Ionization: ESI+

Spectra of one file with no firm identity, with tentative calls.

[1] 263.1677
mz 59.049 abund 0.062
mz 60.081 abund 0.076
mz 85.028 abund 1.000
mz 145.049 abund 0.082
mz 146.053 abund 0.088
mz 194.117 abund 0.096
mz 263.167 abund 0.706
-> By mass alone: 60.081 C3H10N+, 59.049 C3H7O+. Formula candidates: C13H27O3S+ (49% of fragment height). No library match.

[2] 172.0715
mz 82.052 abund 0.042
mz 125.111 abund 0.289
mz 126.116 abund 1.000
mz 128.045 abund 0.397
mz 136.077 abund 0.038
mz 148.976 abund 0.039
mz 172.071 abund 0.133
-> Tentative composition C6H10N3O3+. Some main peaks are unassigned, so the spectrum may be mixed.

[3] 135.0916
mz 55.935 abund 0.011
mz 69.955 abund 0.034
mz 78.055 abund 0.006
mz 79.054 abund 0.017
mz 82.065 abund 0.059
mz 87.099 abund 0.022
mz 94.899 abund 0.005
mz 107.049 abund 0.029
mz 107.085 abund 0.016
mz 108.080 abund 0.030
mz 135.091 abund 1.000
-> Likely formula C8H10N2 ([M+H]+, ion C8H11N2+).

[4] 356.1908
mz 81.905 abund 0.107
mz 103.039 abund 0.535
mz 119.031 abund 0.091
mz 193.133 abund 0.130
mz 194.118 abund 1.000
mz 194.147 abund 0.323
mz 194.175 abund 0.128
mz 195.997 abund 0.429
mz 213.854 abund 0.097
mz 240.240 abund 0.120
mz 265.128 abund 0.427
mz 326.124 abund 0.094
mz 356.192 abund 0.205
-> Losses from the precursor: C3H9NO2 to 265.128. By mass alone: 103.039 C4H7O3+. No formula scored well. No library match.

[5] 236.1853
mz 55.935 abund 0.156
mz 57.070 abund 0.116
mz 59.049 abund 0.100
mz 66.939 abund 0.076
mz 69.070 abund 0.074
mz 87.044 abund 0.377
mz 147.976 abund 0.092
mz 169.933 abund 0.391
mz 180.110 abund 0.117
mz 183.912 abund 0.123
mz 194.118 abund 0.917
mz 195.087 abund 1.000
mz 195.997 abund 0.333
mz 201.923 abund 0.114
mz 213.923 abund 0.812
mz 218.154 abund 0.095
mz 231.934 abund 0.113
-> By mass alone: 59.049 C3H7O+, 57.070 C4H9+. No formula scored well. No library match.

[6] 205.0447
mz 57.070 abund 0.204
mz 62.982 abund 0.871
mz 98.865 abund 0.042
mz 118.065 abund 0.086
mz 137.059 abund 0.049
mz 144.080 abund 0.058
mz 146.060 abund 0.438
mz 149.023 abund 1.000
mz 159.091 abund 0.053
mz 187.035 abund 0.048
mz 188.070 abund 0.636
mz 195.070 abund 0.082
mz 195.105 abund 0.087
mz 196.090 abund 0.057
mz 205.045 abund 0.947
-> By mass alone: 118.065 C8H8N+. No formula scored well. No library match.

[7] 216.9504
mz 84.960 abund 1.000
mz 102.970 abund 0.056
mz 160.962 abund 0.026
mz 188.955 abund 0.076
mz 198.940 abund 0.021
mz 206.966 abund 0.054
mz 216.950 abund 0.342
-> Likely inorganic or metal-containing ion. Estimated probability 0.80.

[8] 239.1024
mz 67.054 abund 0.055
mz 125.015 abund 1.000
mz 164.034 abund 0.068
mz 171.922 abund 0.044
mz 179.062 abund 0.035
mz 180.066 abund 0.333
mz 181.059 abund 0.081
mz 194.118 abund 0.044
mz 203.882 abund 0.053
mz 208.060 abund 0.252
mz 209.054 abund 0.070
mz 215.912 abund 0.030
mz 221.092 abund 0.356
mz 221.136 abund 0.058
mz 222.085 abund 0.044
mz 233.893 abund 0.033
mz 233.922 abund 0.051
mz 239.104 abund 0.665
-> Tentative composition C11H15N2O4+.

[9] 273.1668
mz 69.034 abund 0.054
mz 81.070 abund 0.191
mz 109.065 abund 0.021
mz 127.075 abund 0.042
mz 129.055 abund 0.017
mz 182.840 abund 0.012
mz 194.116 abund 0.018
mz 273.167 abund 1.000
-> By mass alone: 81.070 C6H9+, 69.034 C4H5O+. Formula candidates: C12H26NaO5+ (82% of fragment height). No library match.

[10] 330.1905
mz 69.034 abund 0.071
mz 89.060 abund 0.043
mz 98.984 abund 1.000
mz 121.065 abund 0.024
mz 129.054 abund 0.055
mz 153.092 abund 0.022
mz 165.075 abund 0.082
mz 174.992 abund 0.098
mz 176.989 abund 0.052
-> By mass alone: 129.054 C6H9O3+, 69.034 C4H5O+. No formula scored well. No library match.

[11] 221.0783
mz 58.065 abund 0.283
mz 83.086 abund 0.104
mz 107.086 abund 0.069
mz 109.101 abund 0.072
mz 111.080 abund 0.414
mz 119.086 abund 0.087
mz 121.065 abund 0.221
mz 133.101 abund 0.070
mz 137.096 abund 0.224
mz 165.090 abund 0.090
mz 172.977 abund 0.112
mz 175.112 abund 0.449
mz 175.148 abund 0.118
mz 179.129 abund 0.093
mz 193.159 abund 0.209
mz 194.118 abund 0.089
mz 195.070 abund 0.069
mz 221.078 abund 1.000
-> By mass alone: 137.096 C9H13O+, 121.065 C8H9O+, 119.086 C9H11+, 111.080 C7H11O+, 109.101 C8H13+, 107.086 C8H11+, 83.086 C6H11+, 58.065 C3H8N+. No formula scored well. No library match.

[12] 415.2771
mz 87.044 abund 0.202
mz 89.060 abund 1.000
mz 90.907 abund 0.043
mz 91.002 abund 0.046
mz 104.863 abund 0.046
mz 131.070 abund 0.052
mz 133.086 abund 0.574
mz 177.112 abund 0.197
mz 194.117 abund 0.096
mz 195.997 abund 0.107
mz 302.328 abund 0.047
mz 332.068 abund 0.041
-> By mass alone: 133.086 C6H13O3+, 131.070 C6H11O3+, 89.060 C4H9O2+, 87.044 C4H7O2+. Often a marker: 133.086 (polyethylene glycol unit), 89.060 (polyethylene glycol unit); isomers are possible. No formula scored well. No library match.

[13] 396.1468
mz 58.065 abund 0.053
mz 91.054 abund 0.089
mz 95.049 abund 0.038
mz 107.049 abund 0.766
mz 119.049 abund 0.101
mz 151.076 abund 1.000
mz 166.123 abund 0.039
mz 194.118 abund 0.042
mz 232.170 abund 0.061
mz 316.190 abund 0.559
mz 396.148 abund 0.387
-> Losses from the precursor: SO3 to 316.190. Formula candidates: C19H26NO6S+ (96% of fragment height). Under C19H26NO6S+: fragment formulas: 316.190 C19H26NO3+, 232.170 C15H22NO+, 194.118 C11H16NO2+, 151.076 C9H11O2+, 119.049 C8H7O+, 107.049 C7H7O+, 91.054 C7H7+, 58.065 C3H8N+. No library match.

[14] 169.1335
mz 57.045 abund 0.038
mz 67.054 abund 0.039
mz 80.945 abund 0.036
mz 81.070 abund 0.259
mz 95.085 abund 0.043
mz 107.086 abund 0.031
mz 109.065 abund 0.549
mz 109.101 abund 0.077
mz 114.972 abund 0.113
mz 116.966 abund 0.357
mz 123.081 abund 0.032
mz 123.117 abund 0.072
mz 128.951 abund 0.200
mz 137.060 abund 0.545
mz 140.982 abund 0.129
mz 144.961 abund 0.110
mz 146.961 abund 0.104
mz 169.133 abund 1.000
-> Tentative composition C9H17N2O+.

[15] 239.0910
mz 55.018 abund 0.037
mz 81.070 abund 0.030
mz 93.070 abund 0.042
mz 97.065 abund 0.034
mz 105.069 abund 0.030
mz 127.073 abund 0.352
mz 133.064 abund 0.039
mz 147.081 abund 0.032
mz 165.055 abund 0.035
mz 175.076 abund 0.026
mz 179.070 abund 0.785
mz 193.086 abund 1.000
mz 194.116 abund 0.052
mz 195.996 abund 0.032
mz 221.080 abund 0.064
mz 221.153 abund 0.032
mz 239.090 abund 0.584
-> Likely formula C12H14O5 ([M+H]+, ion C12H15O5+). Estimated probability 0.77.
Assigned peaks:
- 93.070: C7H9+
- 179.070: C10H11O3+
- 193.086: C11H13O3+
- 239.090: precursor
Ranked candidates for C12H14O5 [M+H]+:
- 3-carboxy-4-methyl-5-propylene-2-furanpropanoic acid, CC=Cc1oc(CCC(=O)O)c(C(=O)O)c1C (40%)
- 3,4-dimethyl-5-carboxyethyl-2-furanacrylic acid, Cc1c(C=CC(=O)O)oc(CCC(=O)O)c1C (5%)
- other (55%)

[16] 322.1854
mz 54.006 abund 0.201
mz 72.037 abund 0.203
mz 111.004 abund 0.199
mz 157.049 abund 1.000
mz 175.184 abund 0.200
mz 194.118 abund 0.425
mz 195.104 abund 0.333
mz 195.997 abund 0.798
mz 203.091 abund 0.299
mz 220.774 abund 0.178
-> Tentative composition C14H28NO7+. Some main peaks are unassigned, so the spectrum may be mixed.
